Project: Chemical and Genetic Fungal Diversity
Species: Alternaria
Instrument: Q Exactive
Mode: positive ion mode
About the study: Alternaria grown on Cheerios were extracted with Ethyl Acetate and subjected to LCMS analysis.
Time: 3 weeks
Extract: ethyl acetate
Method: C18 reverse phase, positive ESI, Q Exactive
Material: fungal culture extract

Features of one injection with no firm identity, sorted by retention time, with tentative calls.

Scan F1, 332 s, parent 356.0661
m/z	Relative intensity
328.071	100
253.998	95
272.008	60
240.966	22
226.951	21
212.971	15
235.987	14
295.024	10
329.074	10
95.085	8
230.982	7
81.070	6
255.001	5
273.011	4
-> Mass differences fit CO to 328.071. Low-mass fragments fit 95.085 C7H11+, 81.070 C6H9+. Formula: undetermined. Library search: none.

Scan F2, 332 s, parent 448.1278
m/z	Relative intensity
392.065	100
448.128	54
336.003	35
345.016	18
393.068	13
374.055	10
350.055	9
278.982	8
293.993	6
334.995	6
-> Likely metal adduct ion. Confidence 0.50.

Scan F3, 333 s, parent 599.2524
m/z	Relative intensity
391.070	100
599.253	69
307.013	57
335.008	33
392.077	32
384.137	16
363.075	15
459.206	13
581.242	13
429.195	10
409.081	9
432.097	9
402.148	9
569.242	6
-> Mass differences fit H2O to 581.242. Ranked ion formulas (unconfirmed): C30H39N4O7S+, score 0.19. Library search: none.

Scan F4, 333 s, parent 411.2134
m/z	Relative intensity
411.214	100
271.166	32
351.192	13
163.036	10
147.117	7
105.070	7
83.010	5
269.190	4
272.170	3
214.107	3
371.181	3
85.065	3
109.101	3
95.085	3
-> C23H32NaO5+; most likely C23H32O5 as [M+Na]+. No structure assigned. Confidence 0.89.
Peaks:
- 83.010 C2H4NaO2+
- 85.065 C5H9O+
- 95.085 C7H11+
- 105.070 C8H9+
- 109.101 C8H13+
- 147.117 C11H15+
- 163.036 C7H8NaO3+
- 269.190 C19H25O+
- 271.166 C16H24NaO2+
- 351.192 C21H28NaO3+
- 371.181 C20H28NaO5+
- 411.214 C23H32NaO5+ precursor

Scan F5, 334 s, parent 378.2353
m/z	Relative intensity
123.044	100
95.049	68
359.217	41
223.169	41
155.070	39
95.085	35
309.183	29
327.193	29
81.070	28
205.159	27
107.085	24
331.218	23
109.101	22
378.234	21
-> Low-mass fragments fit 155.070 C8H11O3+, 123.044 C7H7O2+, 109.101 C8H13+, 107.085 C8H11+, 95.085 C7H11+, 95.049 C6H7O+, 81.070 C6H9+. Ranked ion formulas (unconfirmed): C18H33N3NaO4+, score 0.11. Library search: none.

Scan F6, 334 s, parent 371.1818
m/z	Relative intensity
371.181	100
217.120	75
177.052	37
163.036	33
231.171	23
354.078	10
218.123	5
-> C20H28NaO5+; most likely C20H28O5 as [M+Na]+. No structure assigned. Confidence 0.89.
Peaks:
- 163.036 C7H8NaO3+
- 177.052 C8H10NaO3+
- 217.120 C12H18NaO2+
- 231.171 C14H24NaO+
- 371.181 C20H28NaO5+ precursor

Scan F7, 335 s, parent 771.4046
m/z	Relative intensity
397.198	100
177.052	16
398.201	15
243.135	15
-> Best ion formula, uncertain: C44H60NaO10+. Confidence 0.66.
Peaks:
- 177.052 C8H10NaO3+
- 243.135 C14H20NaO2+
- 397.198 C22H30NaO5+

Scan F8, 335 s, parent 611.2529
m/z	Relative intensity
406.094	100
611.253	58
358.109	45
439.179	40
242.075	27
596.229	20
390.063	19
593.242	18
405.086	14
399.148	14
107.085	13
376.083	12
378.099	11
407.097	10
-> Mass differences fit H2O to 593.242. Low-mass fragments fit 107.085 C8H11+. Formula: undetermined. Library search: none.

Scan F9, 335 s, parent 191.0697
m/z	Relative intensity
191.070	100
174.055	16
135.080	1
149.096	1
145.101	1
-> Best ion formula, uncertain: C11H11O3+. A better scan would help confirm this.

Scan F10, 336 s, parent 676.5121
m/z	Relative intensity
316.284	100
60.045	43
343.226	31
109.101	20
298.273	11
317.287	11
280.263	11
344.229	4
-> Ranked ion formulas (unconfirmed): C40H70NO7+, score 0.63. The first would be C40H69NO7 as [M+H]+. Assuming C40H70NO7+: main product ions: 343.226 C22H31O3+, 316.284 C18H38NO3+, 298.273 C18H36NO2+, 280.263 C18H34NO+, 109.101 C8H13+, 60.045 C2H6NO+. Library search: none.

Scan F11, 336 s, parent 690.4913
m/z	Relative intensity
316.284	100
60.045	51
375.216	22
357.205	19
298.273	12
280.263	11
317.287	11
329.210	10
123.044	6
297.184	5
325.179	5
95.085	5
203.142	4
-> Ranked ion formulas (unconfirmed): C40H68NO8+, score 0.80. The first would be C40H67NO8 as [M+H]+. Assuming C40H68NO8+: main product ions: 375.216 C22H31O5+, 357.205 C22H29O4+, 329.210 C21H29O3+, 325.179 C21H25O3+, 316.284 C18H38NO3+, 298.273 C18H36NO2+, 297.184 C20H25O2+, 280.263 C18H34NO+, 203.142 C14H19O+, 123.044 C7H7O2+, 95.085 C7H11+, 60.045 C2H6NO+. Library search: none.

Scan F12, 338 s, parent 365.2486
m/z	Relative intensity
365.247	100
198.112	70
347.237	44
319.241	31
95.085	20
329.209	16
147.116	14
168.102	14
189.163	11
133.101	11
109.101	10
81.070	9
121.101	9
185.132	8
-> Low-mass fragments fit 147.116 C11H15+, 133.101 C10H13+, 109.101 C8H13+, 95.085 C7H11+, 81.070 C6H9+. Formula: undetermined. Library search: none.

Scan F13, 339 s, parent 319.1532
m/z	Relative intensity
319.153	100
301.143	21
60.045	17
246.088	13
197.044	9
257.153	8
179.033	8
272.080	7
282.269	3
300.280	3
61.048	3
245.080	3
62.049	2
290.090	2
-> C18H23O5+; most likely C18H22O5 as [M+H]+. No structure assigned. A better scan would help confirm this. Confidence 0.75.
Peaks:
- 179.033 C9H7O4+
- 197.044 C9H9O5+
- 245.080 C14H13O4+
- 246.088 C14H14O4+•
- 257.153 C17H21O2+
- 301.143 C18H21O4+
- 319.153 C18H23O5+ precursor

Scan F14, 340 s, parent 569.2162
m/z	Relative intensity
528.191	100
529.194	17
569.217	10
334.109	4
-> Ranked ion formulas (unconfirmed): C22H37N2O15+, score 0.16. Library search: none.

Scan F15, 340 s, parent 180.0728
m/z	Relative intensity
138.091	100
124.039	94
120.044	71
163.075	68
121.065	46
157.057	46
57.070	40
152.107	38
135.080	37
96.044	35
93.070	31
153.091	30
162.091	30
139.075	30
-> Low-mass fragments fit 96.044 C5H6NO+, 57.070 C4H9+. Formula: undetermined. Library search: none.

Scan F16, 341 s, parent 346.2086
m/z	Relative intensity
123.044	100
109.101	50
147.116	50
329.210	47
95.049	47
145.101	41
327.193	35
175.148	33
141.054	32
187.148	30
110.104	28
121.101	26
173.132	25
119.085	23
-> Best ion formula, uncertain: C21H29O4+. What was isolated is the M+1 isotope of that ion. Confidence 0.81.

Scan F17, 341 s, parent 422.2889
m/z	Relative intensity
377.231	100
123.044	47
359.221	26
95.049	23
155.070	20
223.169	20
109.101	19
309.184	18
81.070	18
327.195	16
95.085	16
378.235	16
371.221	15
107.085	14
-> C24H40NO5+; most likely C24H36O5 as [M+NH4]+. No structure assigned. Confidence 0.88.
Peaks:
- 81.070 C6H9+
- 95.049 C6H7O+
- 95.085 C7H11+
- 107.085 C8H11+
- 109.101 C8H13+
- 123.044 C7H7O2+
- 155.070 C8H11O3+
- 223.169 C14H23O2+
- 309.184 C21H25O2+
- 327.195 C21H27O3+
- 359.221 C22H31O4+
- 377.231 C22H33O5+

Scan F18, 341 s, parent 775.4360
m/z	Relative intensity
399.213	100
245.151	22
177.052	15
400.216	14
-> C44H64NaO10+; most likely C22H32O5 as [2M+Na]+. No structure assigned. Likely class: Prenol lipids. Another ion of the same compound would help confirm this. Confidence 0.79.
Peaks:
- 177.052 C8H10NaO3+
- 245.151 C14H22NaO2+
- 399.213 C22H32NaO5+

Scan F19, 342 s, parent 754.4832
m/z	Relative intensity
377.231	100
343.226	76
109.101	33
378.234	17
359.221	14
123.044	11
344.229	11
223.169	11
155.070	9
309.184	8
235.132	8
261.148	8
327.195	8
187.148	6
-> Low-mass fragments fit 155.070 C8H11O3+, 123.044 C7H7O2+, 109.101 C8H13+. Ranked ion formulas (unconfirmed): C39H68N3O11+, score 0.44. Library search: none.

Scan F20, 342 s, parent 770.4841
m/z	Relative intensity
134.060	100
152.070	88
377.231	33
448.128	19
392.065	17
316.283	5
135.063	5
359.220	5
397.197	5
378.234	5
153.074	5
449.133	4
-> Best ion formula, uncertain: C44H68NO10+. Another ion of the same compound would help confirm this. Confidence 0.61.
Peaks:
- 134.060 C8H8NO+
- 152.070 C8H10NO2+
- 316.283 C18H38NO3+
- 359.220 C22H31O4+
- 377.231 C22H33O5+

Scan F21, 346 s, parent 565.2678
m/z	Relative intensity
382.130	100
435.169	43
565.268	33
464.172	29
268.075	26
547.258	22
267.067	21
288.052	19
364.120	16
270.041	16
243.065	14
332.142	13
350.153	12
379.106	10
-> Mass differences fit H2O to 547.258. Ranked ion formulas (unconfirmed): C27H41N4O7S+, score 0.11. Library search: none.

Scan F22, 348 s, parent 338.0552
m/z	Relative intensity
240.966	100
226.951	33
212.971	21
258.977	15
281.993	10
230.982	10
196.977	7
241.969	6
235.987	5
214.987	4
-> Likely inorganic or metal-containing ion. Confidence 0.80.

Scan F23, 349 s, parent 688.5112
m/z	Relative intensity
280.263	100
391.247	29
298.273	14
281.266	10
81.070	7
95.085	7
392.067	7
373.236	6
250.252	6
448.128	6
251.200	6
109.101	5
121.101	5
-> Low-mass fragments fit 109.101 C8H13+, 95.085 C7H11+, 81.070 C6H9+. Ranked ion formulas (unconfirmed): C41H70NO7+, score 0.17. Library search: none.

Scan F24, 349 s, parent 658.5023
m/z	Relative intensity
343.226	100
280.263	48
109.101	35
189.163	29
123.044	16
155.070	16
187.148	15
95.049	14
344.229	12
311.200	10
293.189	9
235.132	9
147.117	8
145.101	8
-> Ranked ion formulas (unconfirmed): C40H68NO6+, score 0.83. Assuming C40H68NO6+: main product ions: 343.226 C22H31O3+, 311.200 C21H27O2+, 293.189 C21H25O+, 280.263 C18H34NO+, 235.132 C14H19O3+, 189.163 C14H21+, 187.148 C14H19+, 155.070 C8H11O3+, 147.117 C11H15+, 145.101 C11H13+, 123.044 C7H7O2+, 109.101 C8H13+, 95.049 C6H7O+. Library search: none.

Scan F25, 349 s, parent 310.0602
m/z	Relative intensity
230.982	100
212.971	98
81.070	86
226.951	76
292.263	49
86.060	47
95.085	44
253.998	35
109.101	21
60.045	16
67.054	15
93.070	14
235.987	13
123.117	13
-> Likely inorganic or metal-containing ion. A better scan would help confirm this. Confidence 0.78.

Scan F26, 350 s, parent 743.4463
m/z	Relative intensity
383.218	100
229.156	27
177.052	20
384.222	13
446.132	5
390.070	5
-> Best ion formula, uncertain: C44H64NaO8+. Confidence 0.81.
Peaks:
- 177.052 C8H10NaO3+
- 229.156 C14H22NaO+
- 383.218 C22H32NaO4+

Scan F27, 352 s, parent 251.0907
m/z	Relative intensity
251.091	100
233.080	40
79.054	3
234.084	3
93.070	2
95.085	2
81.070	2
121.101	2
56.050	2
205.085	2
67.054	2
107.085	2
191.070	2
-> [M+H]+ of C13H14O5; best candidate, uncertain: Citrinin, CC1=C2C(=COC(C)C2C)C(=O)C(C(=O)O)=C1O. Likely class: Benzopyrans. Confidence 0.66.
Chance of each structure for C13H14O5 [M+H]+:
- Citrinin, CC1=C2C(=COC(C)C2C)C(=O)C(C(=O)O)=C1O (0.66)
- other (0.34)
Peaks:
- 67.054 C5H7+
- 79.054 C6H7+
- 81.070 C6H9+
- 93.070 C7H9+
- 95.085 C7H11+
- 107.085 C8H11+
- 191.070 C11H11O3+
- 205.085 C12H13O3+
- 233.080 C13H13O4+
- 251.091 C13H15O5+ precursor

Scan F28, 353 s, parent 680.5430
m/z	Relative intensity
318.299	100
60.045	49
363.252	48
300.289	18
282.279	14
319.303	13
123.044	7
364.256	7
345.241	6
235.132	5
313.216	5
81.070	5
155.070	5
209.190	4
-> Low-mass fragments fit 123.044 C7H7O2+, 60.045 C2H6NO+. Ranked ion formulas (unconfirmed): C40H74NO7+, score 0.43. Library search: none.

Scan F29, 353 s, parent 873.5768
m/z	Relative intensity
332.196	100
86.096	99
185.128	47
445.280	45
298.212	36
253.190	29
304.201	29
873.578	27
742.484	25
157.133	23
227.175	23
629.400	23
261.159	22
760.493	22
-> Low-mass fragments fit 157.133 C8H17N2O+, 86.096 C5H12N+. Possible markers: 86.096 (leucine or isoleucine immonium). Formula: undetermined. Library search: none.
